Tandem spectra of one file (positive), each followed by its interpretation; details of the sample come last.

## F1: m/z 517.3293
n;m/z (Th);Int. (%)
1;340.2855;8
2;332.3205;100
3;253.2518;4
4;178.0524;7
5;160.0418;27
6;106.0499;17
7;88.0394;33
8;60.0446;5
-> Fragments with one fitting formula: 106.0499 C3H8NO3+, 88.0394 C3H6NO2+, 60.0446 C2H6NO+.

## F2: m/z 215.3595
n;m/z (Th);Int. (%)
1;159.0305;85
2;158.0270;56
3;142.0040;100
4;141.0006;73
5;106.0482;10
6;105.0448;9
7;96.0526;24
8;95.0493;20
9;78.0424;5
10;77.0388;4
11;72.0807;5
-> Not annotated.

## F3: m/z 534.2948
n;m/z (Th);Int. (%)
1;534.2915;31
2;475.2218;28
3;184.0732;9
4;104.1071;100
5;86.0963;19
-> Probably LPC 16:0, C24H50NO7P, as [M+K]+. Confidence 0.82.
Peak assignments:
- 534.2915 precursor
- 475.2218 C21H41KO7P+ (loss of C3H9N)
- 104.1071 C5H14NO+
- 86.0963 C5H12N+

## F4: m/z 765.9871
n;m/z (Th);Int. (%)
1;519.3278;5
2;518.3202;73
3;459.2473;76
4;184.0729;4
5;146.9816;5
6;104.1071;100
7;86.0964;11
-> Fragments with one fitting formula: 104.1071 C5H14NO+, 86.0964 C5H12N+.

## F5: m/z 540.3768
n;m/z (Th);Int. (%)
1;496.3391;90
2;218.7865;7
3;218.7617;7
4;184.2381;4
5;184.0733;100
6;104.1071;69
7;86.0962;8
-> Fragments with one fitting formula: 104.1071 C5H14NO+, 86.0962 C5H12N+.

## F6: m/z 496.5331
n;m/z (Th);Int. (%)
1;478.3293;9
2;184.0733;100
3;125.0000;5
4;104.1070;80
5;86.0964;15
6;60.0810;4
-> Fragments with one fitting formula: 104.1070 C5H14NO+, 86.0964 C5H12N+.

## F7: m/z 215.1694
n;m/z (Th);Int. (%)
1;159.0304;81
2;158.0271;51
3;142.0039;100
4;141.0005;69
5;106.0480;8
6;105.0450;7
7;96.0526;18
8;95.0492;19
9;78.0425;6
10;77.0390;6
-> No confident match or formula.

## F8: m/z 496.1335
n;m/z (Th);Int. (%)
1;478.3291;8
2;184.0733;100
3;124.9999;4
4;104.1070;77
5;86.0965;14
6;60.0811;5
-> Formula candidates: C20H28NNaO10P+ (score 0.33, explains 86%); C15H32NO13P2+ (score 0.12, explains 86%). Fragments with one fitting formula: 104.1070 C5H14NO+, 86.0965 C5H12N+.
